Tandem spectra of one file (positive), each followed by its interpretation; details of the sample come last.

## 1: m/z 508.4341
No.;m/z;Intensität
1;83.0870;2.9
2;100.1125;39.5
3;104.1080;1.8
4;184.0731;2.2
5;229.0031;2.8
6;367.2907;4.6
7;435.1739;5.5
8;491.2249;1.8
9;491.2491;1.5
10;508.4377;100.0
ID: Best ion formula, uncertain: C31H58NO4+. The call may need more than this one scan. Elutes at 1.9 min.

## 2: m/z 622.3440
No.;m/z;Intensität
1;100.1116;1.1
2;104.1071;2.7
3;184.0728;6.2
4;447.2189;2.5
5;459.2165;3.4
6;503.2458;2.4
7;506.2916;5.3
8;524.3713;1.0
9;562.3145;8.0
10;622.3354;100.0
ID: Precursor loses H3PO4 to 524.3713. Low-mass fragments fit 104.1071 C5H14NO+, 100.1116 C6H14N+. Commonly read as 104.1071 (choline), though other structures fit. Elutes at 2.4 min.

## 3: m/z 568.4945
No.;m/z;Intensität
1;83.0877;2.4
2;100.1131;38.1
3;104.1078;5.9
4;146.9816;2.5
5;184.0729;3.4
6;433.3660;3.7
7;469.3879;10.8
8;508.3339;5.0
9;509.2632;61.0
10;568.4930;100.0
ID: Low-mass fragments fit 104.1078 C5H14NO+, 100.1131 C6H14N+. Elutes at 1.5 min.

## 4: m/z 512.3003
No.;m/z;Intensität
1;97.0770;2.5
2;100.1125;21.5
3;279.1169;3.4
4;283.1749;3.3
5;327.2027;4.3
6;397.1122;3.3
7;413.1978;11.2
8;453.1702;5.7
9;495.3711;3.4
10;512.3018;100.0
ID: Low-mass fragments fit 100.1125 C6H14N+, 97.0770 C5H9N2+. Elutes at 0.9 min.

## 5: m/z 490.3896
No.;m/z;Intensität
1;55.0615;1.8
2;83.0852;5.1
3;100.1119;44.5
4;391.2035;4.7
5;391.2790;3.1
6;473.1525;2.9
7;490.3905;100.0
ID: Ion C30H52NO4+, likely [M+H]+ of C30H51NO4; structure open. Elutes at 0.2 min.
Peak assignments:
  83.0852: C6H11+
  100.1119: C6H14N+
  490.3905: C30H52NO4+ (precursor)

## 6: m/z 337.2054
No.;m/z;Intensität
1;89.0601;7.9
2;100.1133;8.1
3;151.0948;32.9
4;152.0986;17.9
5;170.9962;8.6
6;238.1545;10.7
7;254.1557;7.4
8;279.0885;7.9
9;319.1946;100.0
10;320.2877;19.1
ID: Precursor loses H2O to 319.1946. Low-mass fragments fit 100.1133 C6H14N+, 89.0601 C4H9O2+. Elutes at 1.8 min.

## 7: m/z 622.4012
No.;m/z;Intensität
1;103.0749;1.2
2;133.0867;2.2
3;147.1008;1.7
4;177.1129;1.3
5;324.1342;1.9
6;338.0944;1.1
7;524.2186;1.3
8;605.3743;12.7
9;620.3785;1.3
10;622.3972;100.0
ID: Precursor loses NH3 to 605.3743. Low-mass fragments fit 133.0867 C6H13O3+. Commonly read as 133.0867 (polyethylene glycol unit), though other structures fit. Candidate ion formulas, none certain: C31H57N3NaO8+ 0.10. Elutes at 0.4 min.

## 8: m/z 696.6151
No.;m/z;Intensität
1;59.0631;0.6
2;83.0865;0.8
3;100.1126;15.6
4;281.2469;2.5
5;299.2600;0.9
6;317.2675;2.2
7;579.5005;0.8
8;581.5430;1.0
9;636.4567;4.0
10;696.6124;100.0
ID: Low-mass fragments fit 100.1126 C6H14N+, 83.0865 C6H11+. Candidate ion formulas, none certain: C42H82NO6+ 0.35. Elutes at 2.7 min.

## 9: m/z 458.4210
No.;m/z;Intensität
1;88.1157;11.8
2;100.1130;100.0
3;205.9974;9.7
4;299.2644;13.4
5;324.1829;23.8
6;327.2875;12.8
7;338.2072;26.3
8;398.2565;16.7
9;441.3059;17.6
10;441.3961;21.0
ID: Precursor loses NH3 to 441.3961. Low-mass fragments fit 100.1130 C6H14N+. Candidate ion formulas, none certain: C27H56NO4+ 0.41. Elutes at 3.1 min.

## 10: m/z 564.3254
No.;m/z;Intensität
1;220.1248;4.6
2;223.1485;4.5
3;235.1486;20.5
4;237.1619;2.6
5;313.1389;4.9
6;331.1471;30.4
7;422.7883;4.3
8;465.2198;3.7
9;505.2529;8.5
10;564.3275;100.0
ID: Precursor loses C3H9N to 505.2529. Elutes at 2.4 min.

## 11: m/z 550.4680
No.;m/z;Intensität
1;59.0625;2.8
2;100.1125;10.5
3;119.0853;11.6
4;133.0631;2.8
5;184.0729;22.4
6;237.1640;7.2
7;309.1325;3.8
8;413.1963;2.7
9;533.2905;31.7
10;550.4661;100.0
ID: Low-mass fragments fit 119.0853 C9H11+, 100.1125 C6H14N+. Elutes at 1.7 min.

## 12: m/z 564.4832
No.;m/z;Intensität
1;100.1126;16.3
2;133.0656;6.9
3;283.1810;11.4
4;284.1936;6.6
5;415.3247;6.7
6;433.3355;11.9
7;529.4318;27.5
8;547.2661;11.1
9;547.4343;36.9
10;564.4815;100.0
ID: Low-mass fragments fit 100.1126 C6H14N+. Elutes at 2.1 min.

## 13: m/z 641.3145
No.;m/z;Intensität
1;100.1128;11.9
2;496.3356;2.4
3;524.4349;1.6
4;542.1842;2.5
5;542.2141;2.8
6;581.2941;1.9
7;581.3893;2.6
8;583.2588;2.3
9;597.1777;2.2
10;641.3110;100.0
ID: Precursor loses C2H4O2 to 581.2941. Low-mass fragments fit 100.1128 C6H14N+. Elutes at 1.5 min.

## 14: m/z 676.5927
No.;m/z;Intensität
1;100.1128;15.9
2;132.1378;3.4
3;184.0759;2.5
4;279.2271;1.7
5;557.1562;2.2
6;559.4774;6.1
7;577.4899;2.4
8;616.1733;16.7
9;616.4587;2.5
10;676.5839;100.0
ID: Low-mass fragments fit 132.1378 C7H18NO+, 100.1128 C6H14N+. Elutes at 3.0 min.

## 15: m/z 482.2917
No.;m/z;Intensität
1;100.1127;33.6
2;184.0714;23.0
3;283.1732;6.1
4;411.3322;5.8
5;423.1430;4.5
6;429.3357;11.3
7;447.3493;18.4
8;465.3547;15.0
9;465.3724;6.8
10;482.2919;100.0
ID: Low-mass fragments fit 100.1127 C6H14N+. Elutes at 1.1 min.

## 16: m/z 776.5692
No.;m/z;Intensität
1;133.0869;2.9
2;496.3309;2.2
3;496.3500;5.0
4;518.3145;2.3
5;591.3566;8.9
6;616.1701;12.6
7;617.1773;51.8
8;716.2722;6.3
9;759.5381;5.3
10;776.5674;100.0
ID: Best ion formula, uncertain: C38H82NO14+. The call may need more than this one scan. Elutes at 1.5 min.

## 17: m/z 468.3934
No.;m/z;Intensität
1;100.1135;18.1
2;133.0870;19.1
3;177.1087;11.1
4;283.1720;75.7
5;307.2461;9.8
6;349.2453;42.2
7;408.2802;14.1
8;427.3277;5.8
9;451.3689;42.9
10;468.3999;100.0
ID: Precursor loses NH3 to 451.3689. Elutes at 3.3 min.

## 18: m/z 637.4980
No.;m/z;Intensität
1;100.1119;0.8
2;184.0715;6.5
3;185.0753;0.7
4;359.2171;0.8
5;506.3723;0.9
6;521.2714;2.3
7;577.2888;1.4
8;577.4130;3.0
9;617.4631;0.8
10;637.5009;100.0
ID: Low-mass fragments fit 100.1119 C6H14N+. Elutes at 2.3 min.

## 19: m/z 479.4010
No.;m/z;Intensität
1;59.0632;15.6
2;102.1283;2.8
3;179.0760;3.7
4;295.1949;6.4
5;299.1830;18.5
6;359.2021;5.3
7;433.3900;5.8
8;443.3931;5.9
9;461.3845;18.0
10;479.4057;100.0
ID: Best ion formula, uncertain: C25H55N2O6+. Another ion of the same compound would help confirm this. Elutes at 2.1 min.

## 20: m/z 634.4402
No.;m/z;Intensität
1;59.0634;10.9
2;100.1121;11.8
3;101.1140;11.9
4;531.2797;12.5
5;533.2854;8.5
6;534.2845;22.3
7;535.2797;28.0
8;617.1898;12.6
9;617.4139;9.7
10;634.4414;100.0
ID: Precursor loses NH3 to 617.4139. Low-mass fragments fit 100.1121 C6H14N+. Elutes at 2.8 min.

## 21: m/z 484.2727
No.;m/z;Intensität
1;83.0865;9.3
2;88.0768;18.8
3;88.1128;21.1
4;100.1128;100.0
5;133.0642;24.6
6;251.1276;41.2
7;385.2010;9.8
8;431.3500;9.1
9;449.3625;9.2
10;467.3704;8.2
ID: Low-mass fragments fit 100.1128 C6H14N+, 88.1128 C5H14N+, 88.0768 C4H10NO+, 83.0865 C6H11+. Elutes at 0.9 min.

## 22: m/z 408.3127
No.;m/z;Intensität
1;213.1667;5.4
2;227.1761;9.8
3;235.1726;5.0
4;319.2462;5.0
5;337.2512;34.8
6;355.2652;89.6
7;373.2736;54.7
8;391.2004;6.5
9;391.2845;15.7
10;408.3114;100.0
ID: Likely 7alpha-hydroxy-3-oxo-5beta-cholan-24-oate, CC(CCC(=O)O)C1CCC2C3C(O)CC4CC(=O)CCC4(C)C3CCC12C or a close isomer (C24H38O4, [M+NH4]+). Elutes at 0.6 min.
Peak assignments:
  337.2512: C24H33O+ loss of H9NO3
  355.2652: C24H35O2+ loss of 2 H2O + NH3
  373.2736: C24H37O3+ loss of H2O + NH3
  391.2845: C24H39O4+ loss of NH3
  408.3114: C24H42NO4+ (precursor)
Chance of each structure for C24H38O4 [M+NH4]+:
  12alpha-hydroxy-3-oxo-5beta-cholan-24-oate, CC(CCC(=O)O)C1CCC2C3CCC4CC(=O)CCC4(C)C3CC(O)C12C (28%)
  7alpha-hydroxy-3-oxo-5beta-cholan-24-oate, CC(CCC(=O)O)C1CCC2C3C(O)CC4CC(=O)CCC4(C)C3CCC12C (21%)
  CC(CCC(=O)O)C1CCC2C3CC(=O)C4CC(O)CCC4(C)C3CCC12C (3%)
  something else (48%)

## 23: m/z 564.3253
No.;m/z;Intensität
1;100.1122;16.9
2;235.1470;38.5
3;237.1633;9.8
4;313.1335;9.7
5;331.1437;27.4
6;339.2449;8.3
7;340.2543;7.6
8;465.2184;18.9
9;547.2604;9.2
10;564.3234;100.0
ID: Low-mass fragments fit 100.1122 C6H14N+. Elutes at 1.9 min.

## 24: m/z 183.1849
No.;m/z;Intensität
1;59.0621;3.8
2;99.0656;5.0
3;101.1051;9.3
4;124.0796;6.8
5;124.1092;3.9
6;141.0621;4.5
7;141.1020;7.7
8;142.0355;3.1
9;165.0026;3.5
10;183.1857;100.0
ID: Unknown. Elutes at 0.1 min.

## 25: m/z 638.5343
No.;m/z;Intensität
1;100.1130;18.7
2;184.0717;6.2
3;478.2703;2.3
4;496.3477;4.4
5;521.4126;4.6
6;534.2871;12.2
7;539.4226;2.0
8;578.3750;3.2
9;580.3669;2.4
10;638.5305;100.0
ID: Low-mass fragments fit 100.1130 C6H14N+. Elutes at 1.5 min.

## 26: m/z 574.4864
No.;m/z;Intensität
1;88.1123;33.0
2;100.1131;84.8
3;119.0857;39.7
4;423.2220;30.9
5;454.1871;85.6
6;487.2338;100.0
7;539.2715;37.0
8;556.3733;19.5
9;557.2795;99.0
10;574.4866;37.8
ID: Low-mass fragments fit 119.0857 C9H11+, 100.1131 C6H14N+, 88.1123 C5H14N+. Elutes at 2.1 min.

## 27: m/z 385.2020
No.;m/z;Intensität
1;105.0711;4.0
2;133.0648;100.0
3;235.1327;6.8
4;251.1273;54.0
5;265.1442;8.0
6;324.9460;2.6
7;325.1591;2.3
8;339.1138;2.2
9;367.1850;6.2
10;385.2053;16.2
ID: Ion C23H29O5+, likely [M+H]+ of C23H28O5; structure open. Elutes at 1.0 min.
Peak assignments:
  133.0648: C9H9O+
  235.1327: C14H19O3+ loss of C9H10O2
  251.1273: C14H19O4+ loss of C9H10O
  265.1442: C15H21O4+ loss of C8H8O
  385.2053: C23H29O5+ (precursor)

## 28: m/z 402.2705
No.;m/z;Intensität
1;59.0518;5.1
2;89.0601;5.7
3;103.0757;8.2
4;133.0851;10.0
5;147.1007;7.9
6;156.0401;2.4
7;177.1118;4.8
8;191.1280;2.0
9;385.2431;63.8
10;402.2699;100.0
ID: Tentatively COCCOCCOCCOCCOCCOCCOCCOCCO (C17H36O9, [M+NH4]+). Elutes at 0.4 min.
Peak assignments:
  89.0601: C4H9O2+
  103.0757: C5H11O2+
  133.0851: C6H13O3+
  147.1007: C7H15O3+
  177.1118: C8H17O4+
  385.2431: C17H37O9+ loss of NH3
  402.2699: C17H40NO9+ (precursor)
Chance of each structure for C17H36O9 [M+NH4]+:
  COCCOCCOCCOCCOCCOCCOCCOCCO (52%)
  something else (48%)

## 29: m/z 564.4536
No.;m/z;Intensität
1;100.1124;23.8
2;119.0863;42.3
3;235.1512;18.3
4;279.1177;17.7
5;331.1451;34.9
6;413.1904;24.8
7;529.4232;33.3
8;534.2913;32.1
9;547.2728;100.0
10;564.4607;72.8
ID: Low-mass fragments fit 119.0863 C9H11+, 100.1124 C6H14N+. Elutes at 1.6 min.

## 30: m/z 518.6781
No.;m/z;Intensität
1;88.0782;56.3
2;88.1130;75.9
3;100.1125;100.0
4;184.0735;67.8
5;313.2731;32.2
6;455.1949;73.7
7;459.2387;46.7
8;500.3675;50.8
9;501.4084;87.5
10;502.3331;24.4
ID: Low-mass fragments fit 100.1125 C6H14N+, 88.1130 C5H14N+. Elutes at 1.3 min.

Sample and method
Species: Homo sapiens
Study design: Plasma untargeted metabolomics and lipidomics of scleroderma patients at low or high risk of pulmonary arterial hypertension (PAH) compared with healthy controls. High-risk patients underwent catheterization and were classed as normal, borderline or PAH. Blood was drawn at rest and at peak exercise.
Material: plasma
Treatment: rest
Clinical group: scleroderma, low risk of PAH
Method: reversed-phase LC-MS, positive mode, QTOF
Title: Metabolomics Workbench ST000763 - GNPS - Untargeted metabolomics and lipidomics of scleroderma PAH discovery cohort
